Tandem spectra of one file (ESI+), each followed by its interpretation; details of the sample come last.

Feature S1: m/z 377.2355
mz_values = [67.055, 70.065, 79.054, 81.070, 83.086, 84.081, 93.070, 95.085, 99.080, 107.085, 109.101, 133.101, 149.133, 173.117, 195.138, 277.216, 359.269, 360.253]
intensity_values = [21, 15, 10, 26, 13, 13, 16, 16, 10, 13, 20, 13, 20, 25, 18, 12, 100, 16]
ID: Fragments with one fitting formula: 173.117 C9H17O3+, 149.133 C11H17+, 133.101 C10H13+, 109.101 C8H13+, 107.085 C8H11+, 99.080 C6H11O+, 95.085 C7H11+, 93.070 C7H9+, 84.081 C5H10N+, 83.086 C6H11+, 81.070 C6H9+, 79.054 C6H7+, 70.065 C4H8N+, 67.055 C5H7+. Retention 4.3 min.

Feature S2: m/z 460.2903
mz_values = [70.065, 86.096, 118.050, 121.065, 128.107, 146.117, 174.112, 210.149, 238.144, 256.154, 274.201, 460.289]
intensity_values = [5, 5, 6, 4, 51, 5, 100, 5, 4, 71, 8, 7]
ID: Best ion formula, uncertain: C23H42NO8+. (p = 0.79). Retention 4.3 min.
Assigned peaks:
  70.065 C4H8N+
  86.096 C5H12N+
  118.050 C4H8NO3+
  121.065 C8H9O+
  128.107 C7H14NO+
  146.117 C7H16NO2+
  174.112 C8H16NO3+
  210.149 C12H20NO2+
  238.144 C13H20NO3+
  256.154 C13H22NO4+
  274.201 C14H28NO4+
  460.289 C23H42NO8+ (precursor)

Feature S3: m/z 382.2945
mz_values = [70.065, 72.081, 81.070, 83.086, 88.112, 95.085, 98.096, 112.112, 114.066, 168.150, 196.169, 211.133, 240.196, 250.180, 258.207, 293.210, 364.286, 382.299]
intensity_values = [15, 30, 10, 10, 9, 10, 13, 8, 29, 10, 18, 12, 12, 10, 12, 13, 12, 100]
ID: Fragments with one fitting formula: 168.150 C9H18N3+, 114.066 C4H8N3O+, 112.112 C7H14N+, 98.096 C6H12N+, 95.085 C7H11+, 88.112 C5H14N+, 83.086 C6H11+, 81.070 C6H9+, 72.081 C4H10N+, 70.065 C4H8N+. Retention 4.4 min.

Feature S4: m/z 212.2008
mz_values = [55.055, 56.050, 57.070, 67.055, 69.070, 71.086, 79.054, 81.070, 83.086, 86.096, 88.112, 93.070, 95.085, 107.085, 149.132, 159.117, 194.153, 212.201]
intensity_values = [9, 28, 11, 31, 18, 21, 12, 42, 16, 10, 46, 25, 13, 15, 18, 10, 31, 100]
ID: Best ion formula, uncertain: C13H26NO+. May be an in-source fragment. (p = 0.84). Retention 4.4 min.
Assigned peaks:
  55.055 C4H7+
  56.050 C3H6N+
  57.070 C4H9+
  67.055 C5H7+
  69.070 C5H9+
  71.086 C5H11+
  79.054 C6H7+
  81.070 C6H9+
  83.086 C6H11+
  86.096 C5H12N+
  88.112 C5H14N+
  93.070 C7H9+
  95.085 C7H11+
  107.085 C8H11+
  149.132 C11H17+ loss of C2H9NO
  212.201 C13H26NO+ (precursor)

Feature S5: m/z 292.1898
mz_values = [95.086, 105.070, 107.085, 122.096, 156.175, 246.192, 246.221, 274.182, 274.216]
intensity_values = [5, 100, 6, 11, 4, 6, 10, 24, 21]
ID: Likely formula C17H25NO3 ([M+H]+, ion C17H26NO3+). (p = 0.86). Retention 4.5 min.
Structure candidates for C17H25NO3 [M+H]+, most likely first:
  9-oxo-9-(2-phenylethylamino)nonanoic acid, O=C(O)CCCCCCCC(=O)NCCc1ccccc1 (in silico), p=0.21
  9-hydroxy-8-oxo-N-(2-phenylethyl)nonanamide, O=C(CO)CCCCCCC(=O)NCCc1ccccc1, p=0.05
  none of these, p=0.74
Assigned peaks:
  95.086 C7H11+
  105.070 C8H9+
  107.085 C8H11+
  122.096 C8H12N+
  156.175 C10H22N+

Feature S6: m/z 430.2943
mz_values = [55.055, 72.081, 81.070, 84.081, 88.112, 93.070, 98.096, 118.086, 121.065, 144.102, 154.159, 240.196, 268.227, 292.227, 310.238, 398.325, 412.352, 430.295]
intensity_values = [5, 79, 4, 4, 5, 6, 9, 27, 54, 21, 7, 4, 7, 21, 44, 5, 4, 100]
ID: Best ion formula, uncertain: C26H40NO4+. (p = 0.55). Retention 4.5 min.
Assigned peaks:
  55.055 C4H7+
  72.081 C4H10N+
  81.070 C6H9+
  84.081 C5H10N+
  88.112 C5H14N+
  93.070 C7H9+
  98.096 C6H12N+
  118.086 C5H12NO2+
  121.065 C8H9O+
  144.102 C7H14NO2+
  154.159 C10H20N+
  240.196 C14H26NO2+
  268.227 C16H30NO2+
  292.227 C18H30NO2+
  310.238 C18H32NO3+
  430.295 C26H40NO4+ (precursor)

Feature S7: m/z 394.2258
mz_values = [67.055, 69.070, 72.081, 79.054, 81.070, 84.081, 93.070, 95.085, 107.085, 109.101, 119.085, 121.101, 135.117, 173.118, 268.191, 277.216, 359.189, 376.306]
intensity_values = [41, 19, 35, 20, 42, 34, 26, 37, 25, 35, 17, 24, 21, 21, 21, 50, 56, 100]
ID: The ion is C18H36NO6S+. This scan alone may not settle the call. (p = 0.95). Retention 4.5 min.
Assigned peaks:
  67.055 C5H7+
  69.070 C5H9+
  79.054 C6H7+
  81.070 C6H9+
  93.070 C7H9+
  95.085 C7H11+
  107.085 C8H11+
  109.101 C8H13+
  119.085 C9H11+
  135.117 C10H15+
  173.118 C9H17O3+
  268.191 C15H26NO3+
  359.189 C18H31O5S+ loss of H2O + NH3

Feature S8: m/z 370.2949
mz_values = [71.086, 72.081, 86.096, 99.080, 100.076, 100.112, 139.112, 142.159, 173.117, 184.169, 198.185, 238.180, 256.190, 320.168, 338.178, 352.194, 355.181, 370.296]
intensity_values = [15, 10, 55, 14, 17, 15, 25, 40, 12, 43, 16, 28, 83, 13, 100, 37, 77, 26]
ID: Best ion formula, uncertain: C21H40NO4+. (p = 0.83). Retention 4.5 min.
Assigned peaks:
  71.086 C5H11+
  72.081 C4H10N+
  86.096 C5H12N+
  99.080 C6H11O+
  100.076 C5H10NO+
  100.112 C6H14N+
  139.112 C9H15O+
  142.159 C9H20N+
  173.117 C9H17O3+
  184.169 C11H22NO+
  198.185 C12H24NO+
  238.180 C14H24NO2+
  256.190 C14H26NO3+
  370.296 C21H40NO4+ (precursor)

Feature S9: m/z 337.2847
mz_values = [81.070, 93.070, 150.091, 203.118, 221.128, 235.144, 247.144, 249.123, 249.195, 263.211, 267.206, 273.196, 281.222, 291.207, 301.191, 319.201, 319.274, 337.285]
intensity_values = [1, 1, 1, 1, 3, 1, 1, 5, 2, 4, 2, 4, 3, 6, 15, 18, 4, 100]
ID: Precursor loses H2O to 319.274, C4H8 to 281.222. Fragments with one fitting formula: 150.091 C9H12NO+, 93.070 C7H9+, 81.070 C6H9+. Retention 4.7 min.

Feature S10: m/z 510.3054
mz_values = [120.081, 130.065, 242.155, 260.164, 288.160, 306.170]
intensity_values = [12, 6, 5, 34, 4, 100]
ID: Tentative formulas, best first: C27H44NO8+, score 0.73. If C27H44NO8+: fragments: 306.170 C17H24NO4+, 288.160 C17H22NO3+, 260.164 C16H22NO2+, 130.065 C9H8N+, 120.081 C8H10N+. Retention 4.8 min.

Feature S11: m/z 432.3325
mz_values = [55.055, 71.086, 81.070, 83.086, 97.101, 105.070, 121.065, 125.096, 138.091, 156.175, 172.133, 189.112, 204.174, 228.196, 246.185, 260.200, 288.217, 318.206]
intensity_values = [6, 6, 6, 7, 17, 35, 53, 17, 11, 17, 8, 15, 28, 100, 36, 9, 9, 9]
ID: Fragments with one fitting formula: 172.133 C9H18NO2+, 156.175 C10H22N+, 138.091 C8H12NO+, 125.096 C8H13O+, 121.065 C8H9O+, 105.070 C8H9+, 97.101 C7H13+, 83.086 C6H11+, 81.070 C6H9+, 71.086 C5H11+, 55.055 C4H7+. Tentative formulas, best first: C23H46NO6+, score 0.29. Retention 4.9 min.

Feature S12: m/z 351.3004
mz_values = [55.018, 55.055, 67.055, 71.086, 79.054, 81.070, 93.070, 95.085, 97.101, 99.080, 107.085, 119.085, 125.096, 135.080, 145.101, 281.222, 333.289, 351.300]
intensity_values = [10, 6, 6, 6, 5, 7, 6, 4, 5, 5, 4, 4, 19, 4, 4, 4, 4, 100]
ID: Best ion formula, uncertain: C21H39N2O2+. (p = 0.55). Retention 5.0 min.
Assigned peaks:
  55.018 C3H3O+
  55.055 C4H7+
  67.055 C5H7+
  71.086 C5H11+
  79.054 C6H7+
  81.070 C6H9+
  93.070 C7H9+
  95.085 C7H11+
  97.101 C7H13+
  99.080 C6H11O+
  107.085 C8H11+
  119.085 C9H11+
  125.096 C8H13O+
  135.080 C9H11O+
  145.101 C11H13+
  281.222 C16H29N2O2+ loss of C5H10
  333.289 C21H37N2O+ loss of H2O
  351.300 C21H39N2O2+ (precursor)

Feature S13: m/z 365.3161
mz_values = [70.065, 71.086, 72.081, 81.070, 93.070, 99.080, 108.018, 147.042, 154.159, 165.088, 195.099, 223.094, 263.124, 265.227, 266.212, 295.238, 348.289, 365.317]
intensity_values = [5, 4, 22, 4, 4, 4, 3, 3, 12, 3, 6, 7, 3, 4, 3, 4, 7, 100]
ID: Best ion formula, uncertain: C22H41N2O2+. (p = 0.89). Retention 5.1 min.
Assigned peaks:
  70.065 C4H8N+
  71.086 C5H11+
  72.081 C4H10N+
  81.070 C6H9+
  93.070 C7H9+
  99.080 C6H11O+
  154.159 C10H20N+
  265.227 C16H29N2O+
  295.238 C17H31N2O2+ loss of C5H10
  348.289 C22H38NO2+ loss of NH3
  365.317 C22H41N2O2+ (precursor)

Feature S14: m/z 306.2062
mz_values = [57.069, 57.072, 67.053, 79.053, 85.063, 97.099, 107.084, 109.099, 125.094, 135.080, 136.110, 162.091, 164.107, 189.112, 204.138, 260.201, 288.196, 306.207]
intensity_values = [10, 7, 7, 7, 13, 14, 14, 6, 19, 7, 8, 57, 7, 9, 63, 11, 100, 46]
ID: Likely formula C18H27NO3 ([M+H]+, ion C18H28NO3+). This scan alone may not settle the call. (p = 0.88). Retention 5.1 min.
Assigned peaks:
  57.069 C4H9+
  135.080 C9H11O+
  162.091 C10H12NO+
  164.107 C10H14NO+
  204.138 C13H18NO+
  260.201 C17H26NO+ loss of CH2O2
  288.196 C18H26NO2+ loss of H2O
  306.207 C18H28NO3+ (precursor)

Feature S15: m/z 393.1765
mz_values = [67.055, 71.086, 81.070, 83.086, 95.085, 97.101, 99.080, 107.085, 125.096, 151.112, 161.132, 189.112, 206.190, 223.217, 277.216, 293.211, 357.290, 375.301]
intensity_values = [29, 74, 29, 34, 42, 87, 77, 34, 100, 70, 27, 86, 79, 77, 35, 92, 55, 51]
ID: Fragments with one fitting formula: 161.132 C12H17+, 151.112 C10H15O+, 125.096 C8H13O+, 107.085 C8H11+, 99.080 C6H11O+, 97.101 C7H13+, 95.085 C7H11+, 83.086 C6H11+, 81.070 C6H9+, 71.086 C5H11+, 67.055 C5H7+. Retention 5.2 min.

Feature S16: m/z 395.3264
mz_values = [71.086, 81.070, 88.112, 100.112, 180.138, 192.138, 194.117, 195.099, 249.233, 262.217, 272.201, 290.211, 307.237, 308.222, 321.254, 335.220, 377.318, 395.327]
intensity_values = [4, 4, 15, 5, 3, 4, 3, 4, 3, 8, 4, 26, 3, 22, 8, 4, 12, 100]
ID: Likely formula C23H42N2O3 ([M+H]+, ion C23H43N2O3+). This scan alone may not settle the call. (p = 0.87). Retention 5.2 min.
Assigned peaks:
  71.086 C5H11+
  81.070 C6H9+
  88.112 C5H14N+
  100.112 C6H14N+
  180.138 C11H18NO+
  192.138 C12H18NO+
  194.117 C11H16NO2+
  249.233 C16H29N2+
  262.217 C17H28NO+
  307.237 C18H31N2O2+ loss of C5H12O
  308.222 C18H30NO3+ loss of C5H13N
  321.254 C19H33N2O2+ loss of C4H10O
  395.327 C23H43N2O3+ (precursor)

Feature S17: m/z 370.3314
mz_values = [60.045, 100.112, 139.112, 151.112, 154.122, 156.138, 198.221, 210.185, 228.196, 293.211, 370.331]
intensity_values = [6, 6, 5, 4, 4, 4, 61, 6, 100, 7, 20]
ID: Likely formula C22H43NO3 ([M+H]+, ion C22H44NO3+). (p = 0.70). Retention 5.3 min.
Assigned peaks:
  60.045 C2H6NO+
  100.112 C6H14N+
  139.112 C9H15O+
  151.112 C10H15O+
  154.122 C9H16NO+
  156.138 C9H18NO+
  198.221 C13H28N+
  210.185 C13H24NO+
  228.196 C13H26NO2+
  370.331 C22H44NO3+ (precursor)

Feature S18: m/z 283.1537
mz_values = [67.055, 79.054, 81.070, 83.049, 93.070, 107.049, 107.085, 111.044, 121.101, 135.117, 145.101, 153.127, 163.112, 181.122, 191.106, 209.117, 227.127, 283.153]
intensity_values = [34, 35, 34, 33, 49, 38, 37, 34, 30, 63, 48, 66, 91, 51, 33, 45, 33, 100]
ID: Fragments with one fitting formula: 163.112 C11H15O+, 153.127 C10H17O+, 145.101 C11H13+, 135.117 C10H15+, 111.044 C6H7O2+, 107.085 C8H11+, 107.049 C7H7O+, 93.070 C7H9+, 83.049 C5H7O+, 81.070 C6H9+, 79.054 C6H7+, 67.055 C5H7+. Retention 5.5 min.

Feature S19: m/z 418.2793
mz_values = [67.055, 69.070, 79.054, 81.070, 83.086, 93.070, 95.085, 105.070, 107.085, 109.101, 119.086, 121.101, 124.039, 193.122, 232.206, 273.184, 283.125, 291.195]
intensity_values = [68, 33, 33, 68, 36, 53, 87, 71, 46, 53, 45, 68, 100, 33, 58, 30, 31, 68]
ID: Best ion formula, uncertain: C21H40NO7+. (p = 0.78). Retention 5.5 min.
Assigned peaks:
  67.055 C5H7+
  69.070 C5H9+
  79.054 C6H7+
  81.070 C6H9+
  83.086 C6H11+
  93.070 C7H9+
  95.085 C7H11+
  105.070 C8H9+
  107.085 C8H11+
  109.101 C8H13+
  119.086 C9H11+
  124.039 C6H6NO2+
  193.122 C12H17O2+
  273.184 C18H25O2+
  291.195 C18H27O3+

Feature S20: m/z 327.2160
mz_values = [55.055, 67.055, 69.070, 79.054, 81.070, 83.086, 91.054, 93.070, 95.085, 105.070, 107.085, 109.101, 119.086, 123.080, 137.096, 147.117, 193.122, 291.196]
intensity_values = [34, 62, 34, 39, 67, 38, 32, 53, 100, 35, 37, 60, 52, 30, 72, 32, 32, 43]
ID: Precursor loses 2 H2O to 291.196. Fragments with one fitting formula: 147.117 C11H15+, 137.096 C9H13O+, 123.080 C8H11O+, 119.086 C9H11+, 109.101 C8H13+, 107.085 C8H11+, 105.070 C8H9+, 95.085 C7H11+, 93.070 C7H9+, 91.054 C7H7+, 83.086 C6H11+, 81.070 C6H9+, 79.054 C6H7+, 69.070 C5H9+, 67.055 C5H7+. Retention 5.6 min.

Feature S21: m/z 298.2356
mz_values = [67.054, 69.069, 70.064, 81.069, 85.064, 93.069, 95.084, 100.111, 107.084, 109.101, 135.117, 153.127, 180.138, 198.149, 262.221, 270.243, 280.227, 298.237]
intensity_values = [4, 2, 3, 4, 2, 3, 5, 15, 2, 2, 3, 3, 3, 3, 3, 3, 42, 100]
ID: Fragments with one fitting formula: 135.117 C10H15+, 109.101 C8H13+. Retention 5.6 min.

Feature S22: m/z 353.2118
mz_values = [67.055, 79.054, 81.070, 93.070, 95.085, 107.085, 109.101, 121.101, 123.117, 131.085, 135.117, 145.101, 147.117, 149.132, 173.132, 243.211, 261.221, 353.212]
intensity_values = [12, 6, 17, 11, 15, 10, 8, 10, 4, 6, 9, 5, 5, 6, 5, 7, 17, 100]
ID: Likely formula C18H34O3S ([M+Na]+, ion C18H34NaO3S+). Another ion of the same compound would help confirm this. (p = 0.76). Retention 5.7 min.
Assigned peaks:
  67.055 C5H7+
  79.054 C6H7+
  81.070 C6H9+
  93.070 C7H9+
  95.085 C7H11+
  107.085 C8H11+
  109.101 C8H13+
  123.117 C9H15+
  131.085 C10H11+
  135.117 C10H15+
  145.101 C11H13+
  147.117 C11H15+
  149.132 C11H17+
  173.132 C13H17+
  243.211 C18H27+
  261.221 C18H29O+ loss of H5NaO2S
  353.212 C18H34NaO3S+ (precursor)

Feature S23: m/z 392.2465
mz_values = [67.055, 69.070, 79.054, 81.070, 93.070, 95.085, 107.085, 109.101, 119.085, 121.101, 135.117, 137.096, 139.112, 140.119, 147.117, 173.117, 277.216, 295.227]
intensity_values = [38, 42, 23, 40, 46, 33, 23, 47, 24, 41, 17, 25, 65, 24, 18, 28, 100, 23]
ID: Tentative formulas, best first: C19H38NO5S+, score 0.87. Top candidate: [M+H]+ of C19H37NO5S. If C19H38NO5S+: peaks explained: 295.227 C18H31O3+, 277.216 C18H29O2+, 173.117 C9H17O3+, 147.117 C11H15+, 139.112 C9H15O+, 137.096 C9H13O+, 135.117 C10H15+, 119.085 C9H11+, 109.101 C8H13+, 107.085 C8H11+, 95.085 C7H11+, 93.070 C7H9+, 81.070 C6H9+, 79.054 C6H7+, 69.070 C5H9+, 67.055 C5H7+. Retention 5.9 min.

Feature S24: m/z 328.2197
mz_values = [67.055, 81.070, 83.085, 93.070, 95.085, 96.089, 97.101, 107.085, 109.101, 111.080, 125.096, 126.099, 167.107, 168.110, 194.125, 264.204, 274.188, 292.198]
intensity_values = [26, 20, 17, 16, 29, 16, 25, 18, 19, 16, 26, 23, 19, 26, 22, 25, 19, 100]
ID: Precursor loses 2 H2O to 292.198, 3 H2O to 274.188, CH2O2 + H2O to 264.204. Fragments with one fitting formula: 125.096 C8H13O+, 111.080 C7H11O+, 109.101 C8H13+, 107.085 C8H11+, 97.101 C7H13+, 95.085 C7H11+, 93.070 C7H9+, 83.085 C6H11+, 81.070 C6H9+, 67.055 C5H7+. Retention 5.9 min.

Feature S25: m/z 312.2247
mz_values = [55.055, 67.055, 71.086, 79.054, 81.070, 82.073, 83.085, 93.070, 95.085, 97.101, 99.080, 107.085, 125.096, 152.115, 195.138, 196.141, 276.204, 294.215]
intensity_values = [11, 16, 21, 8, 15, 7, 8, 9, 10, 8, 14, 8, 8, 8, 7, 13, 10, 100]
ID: The ion is C18H31O4+. The selected precursor is its M+1 isotope peak. Retention 5.9 min.

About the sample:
Source given for the study: environmental samples
Acquired on: Q Exactive
Study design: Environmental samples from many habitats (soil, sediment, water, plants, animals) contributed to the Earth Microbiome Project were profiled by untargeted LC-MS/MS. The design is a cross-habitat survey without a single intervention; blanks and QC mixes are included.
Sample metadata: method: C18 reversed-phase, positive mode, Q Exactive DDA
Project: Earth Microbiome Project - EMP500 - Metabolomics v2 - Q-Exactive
